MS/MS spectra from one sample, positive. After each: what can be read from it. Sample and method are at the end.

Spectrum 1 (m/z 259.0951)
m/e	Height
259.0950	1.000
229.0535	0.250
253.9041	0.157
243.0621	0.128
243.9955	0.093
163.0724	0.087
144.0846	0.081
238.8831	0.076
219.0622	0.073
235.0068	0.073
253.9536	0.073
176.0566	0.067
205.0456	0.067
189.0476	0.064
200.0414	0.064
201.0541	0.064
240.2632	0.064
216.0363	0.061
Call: The ion is C15H15O4+. A better scan would help confirm this. Retention 675 s.

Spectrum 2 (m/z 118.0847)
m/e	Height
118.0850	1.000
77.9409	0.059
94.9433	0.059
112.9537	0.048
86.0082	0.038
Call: Likely inorganic or metal-containing ion. A better scan would help confirm this. Retention 669 s.

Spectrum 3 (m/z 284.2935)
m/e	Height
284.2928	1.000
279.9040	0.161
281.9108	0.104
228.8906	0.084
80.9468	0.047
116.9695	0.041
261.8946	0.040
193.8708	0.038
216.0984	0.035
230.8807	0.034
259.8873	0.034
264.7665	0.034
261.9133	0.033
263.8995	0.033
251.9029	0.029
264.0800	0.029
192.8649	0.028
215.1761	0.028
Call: Tentative composition C18H38NO+. A better scan would help confirm this. Retention 693 s.

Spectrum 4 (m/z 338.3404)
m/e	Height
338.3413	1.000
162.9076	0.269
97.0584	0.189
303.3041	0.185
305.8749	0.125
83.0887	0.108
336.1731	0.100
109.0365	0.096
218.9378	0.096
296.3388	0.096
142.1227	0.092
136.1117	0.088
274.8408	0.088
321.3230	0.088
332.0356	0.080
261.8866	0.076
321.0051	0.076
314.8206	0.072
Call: The ion is C22H44NO+. A better scan would help confirm this. Retention 687 s.

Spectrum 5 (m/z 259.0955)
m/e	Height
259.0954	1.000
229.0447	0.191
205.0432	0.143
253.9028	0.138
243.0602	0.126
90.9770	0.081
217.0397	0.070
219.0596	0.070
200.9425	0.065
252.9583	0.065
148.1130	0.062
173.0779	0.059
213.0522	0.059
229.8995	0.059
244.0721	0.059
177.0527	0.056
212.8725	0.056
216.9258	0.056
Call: The ion is C15H15O4+. A better scan would help confirm this. Retention 679 s.

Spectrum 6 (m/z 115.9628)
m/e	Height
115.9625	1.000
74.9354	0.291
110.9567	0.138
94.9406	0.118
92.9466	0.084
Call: Likely inorganic or metal-containing ion. Retention 664 s.

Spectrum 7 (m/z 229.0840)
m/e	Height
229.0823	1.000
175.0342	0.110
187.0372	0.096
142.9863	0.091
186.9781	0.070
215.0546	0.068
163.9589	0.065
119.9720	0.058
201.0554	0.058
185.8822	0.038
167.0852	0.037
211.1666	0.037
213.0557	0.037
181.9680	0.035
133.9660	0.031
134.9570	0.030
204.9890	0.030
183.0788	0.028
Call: The ion is C14H13O3+. A better scan would help confirm this. Retention 685 s.

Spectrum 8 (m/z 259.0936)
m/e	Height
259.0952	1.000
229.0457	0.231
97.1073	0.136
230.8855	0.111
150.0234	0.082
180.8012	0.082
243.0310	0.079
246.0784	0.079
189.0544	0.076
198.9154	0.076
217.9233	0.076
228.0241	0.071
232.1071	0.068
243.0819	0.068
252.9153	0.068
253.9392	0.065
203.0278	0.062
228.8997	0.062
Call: Precursor loses C4H8 to 203.0278. Retention 674 s.

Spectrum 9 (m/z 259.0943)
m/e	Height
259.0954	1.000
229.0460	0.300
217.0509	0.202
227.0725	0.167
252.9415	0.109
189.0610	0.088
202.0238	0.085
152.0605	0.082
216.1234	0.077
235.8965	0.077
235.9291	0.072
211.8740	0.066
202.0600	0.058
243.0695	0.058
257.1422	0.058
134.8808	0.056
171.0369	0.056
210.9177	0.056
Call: Tentative composition C15H15O4+. A better scan would help confirm this. Retention 680 s.

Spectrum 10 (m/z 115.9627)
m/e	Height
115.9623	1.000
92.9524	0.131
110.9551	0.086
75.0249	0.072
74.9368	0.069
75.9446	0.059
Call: Likely inorganic or metal-containing ion. A better scan would help confirm this. Retention 660 s.

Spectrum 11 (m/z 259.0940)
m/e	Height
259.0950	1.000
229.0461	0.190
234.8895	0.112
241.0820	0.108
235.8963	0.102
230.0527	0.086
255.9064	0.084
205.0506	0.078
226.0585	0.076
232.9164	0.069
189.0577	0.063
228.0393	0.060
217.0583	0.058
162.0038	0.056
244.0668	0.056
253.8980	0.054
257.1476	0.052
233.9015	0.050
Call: Tentative composition C15H15O4+. A better scan would help confirm this. Retention 670 s.

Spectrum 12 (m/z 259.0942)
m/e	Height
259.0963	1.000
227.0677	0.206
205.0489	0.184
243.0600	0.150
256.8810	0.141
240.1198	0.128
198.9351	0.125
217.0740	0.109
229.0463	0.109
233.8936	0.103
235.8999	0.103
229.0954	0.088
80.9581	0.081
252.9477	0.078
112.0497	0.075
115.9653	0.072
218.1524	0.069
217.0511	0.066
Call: The ion is C15H15O4+. A better scan would help confirm this. Retention 663 s.

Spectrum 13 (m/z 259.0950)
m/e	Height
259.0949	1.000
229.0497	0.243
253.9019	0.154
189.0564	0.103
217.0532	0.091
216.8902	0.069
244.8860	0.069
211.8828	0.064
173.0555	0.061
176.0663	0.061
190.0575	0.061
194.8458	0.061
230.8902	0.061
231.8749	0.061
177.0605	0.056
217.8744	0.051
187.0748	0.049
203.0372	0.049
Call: The ion is C15H15O4+. A better scan would help confirm this. Retention 666 s.

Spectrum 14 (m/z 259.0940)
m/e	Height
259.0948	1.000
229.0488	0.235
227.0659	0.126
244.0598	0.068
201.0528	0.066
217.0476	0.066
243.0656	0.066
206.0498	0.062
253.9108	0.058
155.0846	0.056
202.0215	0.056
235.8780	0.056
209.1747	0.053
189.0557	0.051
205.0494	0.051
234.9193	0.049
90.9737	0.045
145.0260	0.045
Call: The ion is C15H15O4+. A better scan would help confirm this. Retention 662 s.

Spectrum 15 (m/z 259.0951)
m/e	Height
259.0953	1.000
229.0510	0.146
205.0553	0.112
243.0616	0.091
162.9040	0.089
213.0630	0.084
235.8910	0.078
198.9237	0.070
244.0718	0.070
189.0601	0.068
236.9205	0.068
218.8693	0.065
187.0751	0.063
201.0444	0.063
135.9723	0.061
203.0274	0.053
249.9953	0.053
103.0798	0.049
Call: The ion is C15H15O4+. A better scan would help confirm this. Retention 669 s.

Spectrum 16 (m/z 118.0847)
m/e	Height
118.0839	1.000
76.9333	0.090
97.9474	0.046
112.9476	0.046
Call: Likely inorganic or metal-containing ion. A better scan would help confirm this. Retention 667 s.

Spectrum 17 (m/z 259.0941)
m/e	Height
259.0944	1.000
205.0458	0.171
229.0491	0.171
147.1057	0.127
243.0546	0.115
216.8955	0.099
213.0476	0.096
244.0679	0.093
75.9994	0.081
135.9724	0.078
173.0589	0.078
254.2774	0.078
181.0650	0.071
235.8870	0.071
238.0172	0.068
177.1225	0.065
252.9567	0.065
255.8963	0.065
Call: The ion is C15H15O4+. A better scan would help confirm this. Retention 677 s.

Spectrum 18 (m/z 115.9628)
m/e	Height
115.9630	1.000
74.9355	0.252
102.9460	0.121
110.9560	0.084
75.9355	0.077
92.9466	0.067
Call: Likely inorganic or metal-containing ion. A better scan would help confirm this. Retention 665 s.

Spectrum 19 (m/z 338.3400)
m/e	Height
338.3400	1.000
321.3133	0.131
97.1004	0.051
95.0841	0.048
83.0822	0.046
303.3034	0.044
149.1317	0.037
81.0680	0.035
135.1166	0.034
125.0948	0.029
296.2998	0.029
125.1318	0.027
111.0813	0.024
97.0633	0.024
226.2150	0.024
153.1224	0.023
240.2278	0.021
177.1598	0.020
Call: Tentatively the lipid FA 22:1 amide (C22H43NO, [M+H]+). Retention 684 s.
Assigned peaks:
  338.3400: C22H44NO+ (precursor)
  321.3133: C22H41O+ loss of NH3
  303.3034: C22H39+ loss of H2O + NH3
  226.2150: C14H28NO+
  149.1317: C11H17+
  135.1166: C10H15+
  125.1318: C9H17+
  125.0948: C8H13O+
  97.1004: C7H13+
  97.0633: C6H9O+
  95.0841: C7H11+
  81.0680: C6H9+

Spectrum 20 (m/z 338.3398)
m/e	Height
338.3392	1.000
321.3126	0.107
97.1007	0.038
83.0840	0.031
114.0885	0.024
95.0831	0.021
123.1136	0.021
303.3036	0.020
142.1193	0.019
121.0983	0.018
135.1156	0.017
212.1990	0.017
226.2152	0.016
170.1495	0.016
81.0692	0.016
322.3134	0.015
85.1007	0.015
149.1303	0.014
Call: Tentatively the lipid FA 22:1 amide (C22H43NO, [M+H]+). Retention 683 s.
Assigned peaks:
  338.3392: C22H44NO+ (precursor)
  321.3126: C22H41O+ loss of NH3
  303.3036: C22H39+ loss of H2O + NH3
  226.2152: C14H28NO+
  212.1990: C13H26NO+
  149.1303: C11H17+
  135.1156: C10H15+
  97.1007: C7H13+
  85.1007: C6H13+
  83.0840: C6H11+
  81.0692: C6H9+

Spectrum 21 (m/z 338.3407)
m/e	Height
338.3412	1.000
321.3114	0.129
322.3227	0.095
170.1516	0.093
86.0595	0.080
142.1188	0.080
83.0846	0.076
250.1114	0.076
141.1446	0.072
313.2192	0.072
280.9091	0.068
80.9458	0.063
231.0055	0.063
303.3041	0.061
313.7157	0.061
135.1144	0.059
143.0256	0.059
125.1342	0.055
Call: Tentative composition C22H44NO+. Retention 680 s.

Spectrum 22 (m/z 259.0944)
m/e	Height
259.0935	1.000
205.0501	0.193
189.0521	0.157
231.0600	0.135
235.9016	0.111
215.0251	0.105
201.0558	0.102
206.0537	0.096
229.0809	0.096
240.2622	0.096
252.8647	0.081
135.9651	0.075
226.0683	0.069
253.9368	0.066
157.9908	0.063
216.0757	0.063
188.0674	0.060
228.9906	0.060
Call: The ion is C15H15O4+. A better scan would help confirm this. Retention 667 s.

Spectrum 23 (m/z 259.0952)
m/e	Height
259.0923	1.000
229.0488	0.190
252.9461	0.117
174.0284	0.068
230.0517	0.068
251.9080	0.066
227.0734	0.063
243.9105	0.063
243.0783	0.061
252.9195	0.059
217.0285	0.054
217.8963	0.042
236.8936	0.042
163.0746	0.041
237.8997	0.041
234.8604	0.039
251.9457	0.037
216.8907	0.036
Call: The ion is C15H15O4+. A better scan would help confirm this. Retention 678 s.

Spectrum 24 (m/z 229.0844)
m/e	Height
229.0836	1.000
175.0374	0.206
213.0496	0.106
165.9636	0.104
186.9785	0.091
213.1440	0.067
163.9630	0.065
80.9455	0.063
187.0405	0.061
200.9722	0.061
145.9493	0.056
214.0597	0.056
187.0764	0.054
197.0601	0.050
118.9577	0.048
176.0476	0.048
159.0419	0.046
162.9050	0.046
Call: The ion is C14H13O3+. A better scan would help confirm this. Retention 685 s.

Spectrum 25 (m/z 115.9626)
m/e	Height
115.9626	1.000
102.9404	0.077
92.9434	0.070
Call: Likely inorganic or metal-containing ion. A better scan would help confirm this. Retention 702 s.

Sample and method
Source: Citrus sinensis
Instrument: maXis 4G
Preparation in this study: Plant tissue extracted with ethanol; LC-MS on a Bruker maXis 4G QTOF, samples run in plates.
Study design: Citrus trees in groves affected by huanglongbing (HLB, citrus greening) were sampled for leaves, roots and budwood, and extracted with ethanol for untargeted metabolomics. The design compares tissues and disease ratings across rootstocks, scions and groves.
Genotype: rootstock: Cleopatra Mandarin
Hlb disease rating: 3
Material: Leaf
Strain: Temple
Data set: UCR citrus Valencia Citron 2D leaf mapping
